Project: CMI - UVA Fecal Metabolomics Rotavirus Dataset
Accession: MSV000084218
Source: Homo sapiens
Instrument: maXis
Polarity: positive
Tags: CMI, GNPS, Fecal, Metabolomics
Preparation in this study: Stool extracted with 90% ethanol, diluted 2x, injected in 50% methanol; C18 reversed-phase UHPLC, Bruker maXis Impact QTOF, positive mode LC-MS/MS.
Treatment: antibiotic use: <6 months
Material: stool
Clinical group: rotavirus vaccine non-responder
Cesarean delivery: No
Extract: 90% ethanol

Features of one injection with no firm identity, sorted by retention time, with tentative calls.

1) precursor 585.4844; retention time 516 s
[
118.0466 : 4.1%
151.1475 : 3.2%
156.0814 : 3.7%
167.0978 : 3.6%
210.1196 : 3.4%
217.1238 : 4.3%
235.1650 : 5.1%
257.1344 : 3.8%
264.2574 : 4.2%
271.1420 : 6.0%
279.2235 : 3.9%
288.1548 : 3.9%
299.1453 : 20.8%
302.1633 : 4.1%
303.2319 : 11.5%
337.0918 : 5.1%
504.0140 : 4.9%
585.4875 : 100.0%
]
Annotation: Small ions: 156.0814 C11H10N+.

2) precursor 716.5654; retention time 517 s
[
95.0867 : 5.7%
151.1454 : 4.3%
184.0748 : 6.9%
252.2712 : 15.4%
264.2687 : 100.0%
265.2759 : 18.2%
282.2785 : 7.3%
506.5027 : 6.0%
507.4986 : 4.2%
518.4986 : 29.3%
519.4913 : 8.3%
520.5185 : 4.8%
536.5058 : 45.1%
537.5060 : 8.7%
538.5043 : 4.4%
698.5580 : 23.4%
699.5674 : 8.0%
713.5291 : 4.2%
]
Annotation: A weak lead: HexCer 34:1;O3, C40H77NO9, [M+H]+. Estimated probability 0.58.
Annotated peaks: 698.5580 = C40H76NO8+ (loss of H2O); 537.5060 = C38H65O+; 536.5058 = C34H66NO3+; 519.4913 = C38H63+; 282.2785 = C18H36NO+; 264.2687 = C18H34N+

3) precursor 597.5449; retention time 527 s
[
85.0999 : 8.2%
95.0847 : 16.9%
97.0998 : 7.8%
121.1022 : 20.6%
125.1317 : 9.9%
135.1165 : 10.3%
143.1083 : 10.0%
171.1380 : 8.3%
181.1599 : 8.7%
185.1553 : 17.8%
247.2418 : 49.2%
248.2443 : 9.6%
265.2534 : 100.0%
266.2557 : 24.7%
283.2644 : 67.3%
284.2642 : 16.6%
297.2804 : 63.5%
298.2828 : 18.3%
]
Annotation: Best ion formula, uncertain: C37H73O5+. A better scan would help confirm this. Estimated probability 0.84.
Candidates for C37H72O5 [M+H]+, with the chance of each: (18-methoxy-18-oxooctadecan-7-yl) 12-hydroxyoctadecanoate, CCCCCCC(O)CCCCCCCCCCC(=O)OC(CCCCCC)CCCCCCCCCCC(=O)OC, p=25%; 12-(12-methoxyoctadecanoyloxy)octadecanoic acid, CCCCCCC(CCCCCCCCCCC(=O)OC(CCCCCC)CCCCCCCCCCC(=O)O)OC, p=3%; not listed, p=72%
Annotated peaks: 297.2804 = C19H37O2+; 283.2644 = C18H35O2+; 265.2534 = C18H33O+; 247.2418 = C18H31+; 181.1599 = C12H21O+; 171.1380 = C10H19O2+; 135.1165 = C10H15+; 125.1317 = C9H17+; 121.1022 = C9H13+; 95.0847 = C7H11+

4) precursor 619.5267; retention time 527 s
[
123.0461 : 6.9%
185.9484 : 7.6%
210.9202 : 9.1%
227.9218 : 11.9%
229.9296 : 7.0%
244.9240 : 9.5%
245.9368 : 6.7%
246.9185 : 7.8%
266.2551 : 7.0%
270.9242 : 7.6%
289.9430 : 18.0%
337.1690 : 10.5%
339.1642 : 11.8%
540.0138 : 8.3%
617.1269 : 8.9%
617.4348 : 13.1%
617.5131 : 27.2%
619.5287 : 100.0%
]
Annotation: Best ion formula, uncertain: C37H72NaO5+. Another ion of the same compound would help confirm this.

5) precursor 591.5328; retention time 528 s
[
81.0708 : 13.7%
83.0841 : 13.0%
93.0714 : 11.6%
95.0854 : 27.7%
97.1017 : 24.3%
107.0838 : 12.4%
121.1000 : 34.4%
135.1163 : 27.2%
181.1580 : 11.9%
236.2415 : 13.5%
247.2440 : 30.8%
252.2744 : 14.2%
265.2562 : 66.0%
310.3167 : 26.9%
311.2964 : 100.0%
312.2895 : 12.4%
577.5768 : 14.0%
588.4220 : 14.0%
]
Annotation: Small ions: 135.1163 C10H15+, 97.1017 C7H13+, 95.0854 C7H11+.

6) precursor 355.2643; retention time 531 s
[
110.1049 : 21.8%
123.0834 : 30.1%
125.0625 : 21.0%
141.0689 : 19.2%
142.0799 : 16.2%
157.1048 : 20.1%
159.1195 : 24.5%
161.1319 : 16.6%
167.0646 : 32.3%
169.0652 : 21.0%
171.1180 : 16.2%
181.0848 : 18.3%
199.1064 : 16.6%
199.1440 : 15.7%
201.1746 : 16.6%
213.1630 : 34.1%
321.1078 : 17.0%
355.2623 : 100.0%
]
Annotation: Best ion formula, uncertain: C24H35O2+. Some main peaks are unassigned, so the spectrum may be mixed.

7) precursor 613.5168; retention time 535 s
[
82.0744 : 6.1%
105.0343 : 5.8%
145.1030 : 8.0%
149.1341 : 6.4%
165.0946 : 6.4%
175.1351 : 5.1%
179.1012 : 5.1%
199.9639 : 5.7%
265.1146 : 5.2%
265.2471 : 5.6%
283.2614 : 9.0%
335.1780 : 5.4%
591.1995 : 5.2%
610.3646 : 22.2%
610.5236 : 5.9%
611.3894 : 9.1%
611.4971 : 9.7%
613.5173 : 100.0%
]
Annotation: Best ion formula, uncertain: C38H70NaO4+. Another ion of the same compound would help confirm this.

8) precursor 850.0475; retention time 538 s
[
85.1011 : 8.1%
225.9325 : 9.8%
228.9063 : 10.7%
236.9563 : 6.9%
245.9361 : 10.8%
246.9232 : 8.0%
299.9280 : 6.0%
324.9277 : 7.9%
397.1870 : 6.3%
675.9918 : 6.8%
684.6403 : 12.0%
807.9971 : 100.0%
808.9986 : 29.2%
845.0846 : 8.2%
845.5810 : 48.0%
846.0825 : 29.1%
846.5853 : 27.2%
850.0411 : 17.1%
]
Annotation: Neutral losses: C3H6 to 807.9971. Small ions: 85.1011 C6H13+.

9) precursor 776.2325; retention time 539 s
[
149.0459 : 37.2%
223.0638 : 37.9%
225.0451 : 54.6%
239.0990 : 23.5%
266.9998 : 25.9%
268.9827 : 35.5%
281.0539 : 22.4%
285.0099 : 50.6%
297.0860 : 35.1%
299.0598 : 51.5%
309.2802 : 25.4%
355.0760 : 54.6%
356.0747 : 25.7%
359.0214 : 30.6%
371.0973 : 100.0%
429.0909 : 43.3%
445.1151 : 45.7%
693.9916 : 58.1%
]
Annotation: Small ions: 149.0459 C6H5N4O+.

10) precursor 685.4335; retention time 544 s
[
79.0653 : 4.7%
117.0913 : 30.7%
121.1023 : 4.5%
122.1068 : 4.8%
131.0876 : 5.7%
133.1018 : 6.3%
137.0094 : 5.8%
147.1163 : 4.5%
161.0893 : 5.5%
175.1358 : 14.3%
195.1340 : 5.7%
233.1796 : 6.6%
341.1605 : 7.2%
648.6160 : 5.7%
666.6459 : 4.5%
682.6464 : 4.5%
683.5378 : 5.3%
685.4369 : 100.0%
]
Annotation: Small ions: 147.1163 C11H15+, 133.1018 C10H13+, 117.0913 C6H13O2+.

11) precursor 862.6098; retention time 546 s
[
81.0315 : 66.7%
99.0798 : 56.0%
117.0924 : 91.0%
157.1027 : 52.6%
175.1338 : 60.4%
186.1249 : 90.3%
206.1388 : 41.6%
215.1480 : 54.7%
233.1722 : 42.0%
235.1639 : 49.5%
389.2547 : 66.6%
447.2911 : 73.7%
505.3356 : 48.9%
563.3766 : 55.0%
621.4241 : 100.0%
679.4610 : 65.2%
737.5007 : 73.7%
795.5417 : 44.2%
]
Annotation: Unassigned.

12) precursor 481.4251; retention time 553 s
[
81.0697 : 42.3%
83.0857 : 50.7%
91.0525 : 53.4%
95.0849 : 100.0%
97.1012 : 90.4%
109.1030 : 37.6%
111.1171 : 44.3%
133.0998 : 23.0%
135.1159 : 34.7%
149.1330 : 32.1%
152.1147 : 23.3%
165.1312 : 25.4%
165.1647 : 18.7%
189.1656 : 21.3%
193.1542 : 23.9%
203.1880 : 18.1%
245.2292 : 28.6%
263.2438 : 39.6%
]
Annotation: The ion is C30H57O4+. A better scan would help confirm this.

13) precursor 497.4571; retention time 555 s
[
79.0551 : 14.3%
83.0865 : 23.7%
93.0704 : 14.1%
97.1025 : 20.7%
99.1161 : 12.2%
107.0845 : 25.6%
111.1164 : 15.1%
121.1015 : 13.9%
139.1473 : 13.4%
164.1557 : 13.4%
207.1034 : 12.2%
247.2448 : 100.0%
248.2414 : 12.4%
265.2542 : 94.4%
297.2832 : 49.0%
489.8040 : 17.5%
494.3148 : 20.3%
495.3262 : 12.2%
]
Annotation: Best ion formula, uncertain: C31H61O4+. Some main peaks are unassigned, so the spectrum may be mixed.

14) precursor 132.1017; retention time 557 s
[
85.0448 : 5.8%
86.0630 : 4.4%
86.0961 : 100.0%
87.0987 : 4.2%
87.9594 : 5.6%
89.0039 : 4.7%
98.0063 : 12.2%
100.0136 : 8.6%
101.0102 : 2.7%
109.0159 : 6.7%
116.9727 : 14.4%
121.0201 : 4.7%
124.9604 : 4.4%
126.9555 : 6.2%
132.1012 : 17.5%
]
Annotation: C6H14NO2+; most likely C6H13NO2 as [M+H]+. No structure assigned. A better scan would help confirm this. Estimated probability 0.92.
Candidates for C6H13NO2 [M+H]+, with the chance of each: Leucine, CC(C)CC(N)C(=O)O, p=20%; Isoleucine, CCC(C)C(N)C(=O)O, p=7%; not listed, p=73%
Annotated peaks: 132.1012 = C6H14NO2+ precursor; 86.0961 = C5H12N+ (loss of CH2O2)

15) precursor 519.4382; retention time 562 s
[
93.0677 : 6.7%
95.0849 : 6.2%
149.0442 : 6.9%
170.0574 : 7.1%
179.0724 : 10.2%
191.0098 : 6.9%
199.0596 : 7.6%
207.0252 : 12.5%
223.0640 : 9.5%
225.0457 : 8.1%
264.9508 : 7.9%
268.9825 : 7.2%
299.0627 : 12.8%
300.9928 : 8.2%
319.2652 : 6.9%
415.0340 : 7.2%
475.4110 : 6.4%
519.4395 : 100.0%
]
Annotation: Best ion formula, uncertain: C31H60NaO4+. Another ion of the same compound would help confirm this.

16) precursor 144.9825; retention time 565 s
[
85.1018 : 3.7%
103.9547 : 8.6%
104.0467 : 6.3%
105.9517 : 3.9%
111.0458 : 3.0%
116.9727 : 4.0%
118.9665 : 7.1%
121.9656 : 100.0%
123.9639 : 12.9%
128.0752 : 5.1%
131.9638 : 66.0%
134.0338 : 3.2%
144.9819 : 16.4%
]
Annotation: Likely inorganic or metal-containing ion. Estimated probability 0.80.

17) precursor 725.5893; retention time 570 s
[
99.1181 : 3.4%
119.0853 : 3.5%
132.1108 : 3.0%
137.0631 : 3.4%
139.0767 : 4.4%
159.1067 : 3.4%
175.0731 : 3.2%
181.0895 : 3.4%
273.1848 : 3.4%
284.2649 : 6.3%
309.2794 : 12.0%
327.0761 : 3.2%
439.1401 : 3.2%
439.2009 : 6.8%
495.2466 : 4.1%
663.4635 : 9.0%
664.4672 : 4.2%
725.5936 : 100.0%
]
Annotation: Small ions: 119.0853 C9H11+.

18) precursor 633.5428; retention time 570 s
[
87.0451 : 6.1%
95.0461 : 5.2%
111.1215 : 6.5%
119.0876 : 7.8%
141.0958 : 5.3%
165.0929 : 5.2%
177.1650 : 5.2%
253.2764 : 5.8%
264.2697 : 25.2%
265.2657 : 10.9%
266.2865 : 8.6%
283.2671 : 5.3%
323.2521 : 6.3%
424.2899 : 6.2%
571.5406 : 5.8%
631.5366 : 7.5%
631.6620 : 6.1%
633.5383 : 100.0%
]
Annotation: No confident match or formula.

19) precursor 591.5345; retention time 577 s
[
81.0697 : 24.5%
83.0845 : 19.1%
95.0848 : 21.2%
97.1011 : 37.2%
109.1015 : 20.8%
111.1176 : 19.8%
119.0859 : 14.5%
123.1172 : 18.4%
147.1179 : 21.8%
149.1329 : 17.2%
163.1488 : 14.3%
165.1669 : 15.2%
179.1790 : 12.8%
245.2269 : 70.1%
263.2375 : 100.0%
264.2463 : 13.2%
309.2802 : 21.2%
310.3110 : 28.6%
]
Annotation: Best ion formula, uncertain: C38H71O4+. Estimated probability 0.81.
Annotated peaks: 309.2802 = C20H37O2+; 263.2375 = C18H31O+; 245.2269 = C18H29+; 179.1790 = C13H23+; 163.1488 = C12H19+; 149.1329 = C11H17+; 147.1179 = C11H15+; 123.1172 = C9H15+; 119.0859 = C9H11+; 111.1176 = C8H15+; 109.1015 = C8H13+; 97.1011 = C7H13+; 95.0848 = C7H11+; 81.0697 = C6H9+

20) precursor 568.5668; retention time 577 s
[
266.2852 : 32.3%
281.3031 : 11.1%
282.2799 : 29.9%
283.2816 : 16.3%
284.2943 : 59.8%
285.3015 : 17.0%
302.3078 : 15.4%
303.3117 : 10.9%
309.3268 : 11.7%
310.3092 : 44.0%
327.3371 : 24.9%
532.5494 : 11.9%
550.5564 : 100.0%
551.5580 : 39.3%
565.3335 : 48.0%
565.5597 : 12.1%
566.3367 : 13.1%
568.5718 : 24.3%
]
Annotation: A weak lead: Cer 36:0;O2, C36H73NO3, [M+H]+.

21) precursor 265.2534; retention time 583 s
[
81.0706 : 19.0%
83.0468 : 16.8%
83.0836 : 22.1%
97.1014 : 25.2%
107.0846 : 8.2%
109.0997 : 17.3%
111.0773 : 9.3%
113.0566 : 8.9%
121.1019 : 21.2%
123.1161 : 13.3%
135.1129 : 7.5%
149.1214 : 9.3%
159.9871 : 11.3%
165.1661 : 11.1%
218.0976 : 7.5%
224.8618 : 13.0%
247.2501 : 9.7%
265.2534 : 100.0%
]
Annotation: The ion is C18H33O+.

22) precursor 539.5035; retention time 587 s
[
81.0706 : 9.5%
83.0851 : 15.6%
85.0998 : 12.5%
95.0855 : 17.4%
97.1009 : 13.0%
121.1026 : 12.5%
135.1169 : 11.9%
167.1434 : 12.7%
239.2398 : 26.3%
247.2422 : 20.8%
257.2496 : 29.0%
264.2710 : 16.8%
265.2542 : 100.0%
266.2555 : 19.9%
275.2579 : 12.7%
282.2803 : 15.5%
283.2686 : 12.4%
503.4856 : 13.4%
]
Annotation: The ion is C34H67O4+.

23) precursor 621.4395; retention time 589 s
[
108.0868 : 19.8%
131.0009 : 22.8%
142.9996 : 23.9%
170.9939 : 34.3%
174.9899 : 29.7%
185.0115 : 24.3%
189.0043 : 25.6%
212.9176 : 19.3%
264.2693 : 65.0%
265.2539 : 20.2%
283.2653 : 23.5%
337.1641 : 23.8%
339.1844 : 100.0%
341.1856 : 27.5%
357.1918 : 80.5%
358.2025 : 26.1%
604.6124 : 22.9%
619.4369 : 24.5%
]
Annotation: Not annotated.

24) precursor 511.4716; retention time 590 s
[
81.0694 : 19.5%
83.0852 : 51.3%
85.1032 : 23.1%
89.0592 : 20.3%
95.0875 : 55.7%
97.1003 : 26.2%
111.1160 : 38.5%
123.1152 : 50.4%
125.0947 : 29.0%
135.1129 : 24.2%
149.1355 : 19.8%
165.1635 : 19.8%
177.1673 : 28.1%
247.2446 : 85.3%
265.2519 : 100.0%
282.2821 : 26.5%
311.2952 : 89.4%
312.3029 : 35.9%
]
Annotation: Best ion formula, uncertain: C32H63O4+. A better scan would help confirm this.

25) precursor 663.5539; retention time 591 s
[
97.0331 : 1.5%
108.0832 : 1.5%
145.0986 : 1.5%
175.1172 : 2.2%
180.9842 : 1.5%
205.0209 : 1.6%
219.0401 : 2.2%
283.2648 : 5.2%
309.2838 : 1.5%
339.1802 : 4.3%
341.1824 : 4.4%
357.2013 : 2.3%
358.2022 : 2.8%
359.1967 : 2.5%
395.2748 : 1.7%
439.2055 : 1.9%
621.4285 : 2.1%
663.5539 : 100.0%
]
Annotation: No confident match or formula.
